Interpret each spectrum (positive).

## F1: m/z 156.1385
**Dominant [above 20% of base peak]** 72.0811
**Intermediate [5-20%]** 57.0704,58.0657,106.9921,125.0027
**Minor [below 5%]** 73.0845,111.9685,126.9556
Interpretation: Fragments: 72.0811 C4H10N+, 58.0657 C3H8N+, 57.0704 C4H9+. Likely formula C9H17NO ([M+H]+, ion C9H18NO+). Observed at 0.5 min.

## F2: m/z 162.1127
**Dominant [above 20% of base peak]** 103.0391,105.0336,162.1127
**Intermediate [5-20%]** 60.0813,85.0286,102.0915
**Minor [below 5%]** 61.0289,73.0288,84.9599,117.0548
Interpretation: Mass differences fit C2H7N to 117.0548, C3H9N to 103.0391, C2H4O2 to 102.0915. Ion formula C7H16NO3+; adduct and structure open. Observed at 0.6 min.

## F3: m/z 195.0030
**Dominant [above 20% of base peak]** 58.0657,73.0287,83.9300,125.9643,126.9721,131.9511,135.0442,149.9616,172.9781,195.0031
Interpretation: No annotation. Observed at 0.6 min.

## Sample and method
Sample origin: Mus musculus
MS platform: Q Exactive
Preparation in this study: Feces extracted with cold 50% methanol (10 uL per mg), bead homogenized. UHPLC Kinetex C18, water/acetonitrile with 0.1% formic acid, 10 min gradient, Q Exactive, positive ESI, DDA.
Method: C18 positive mode DDA Q Exactive
Title: Maternal Infant Mouse Antibiotics
Tags: antibiotics, milk
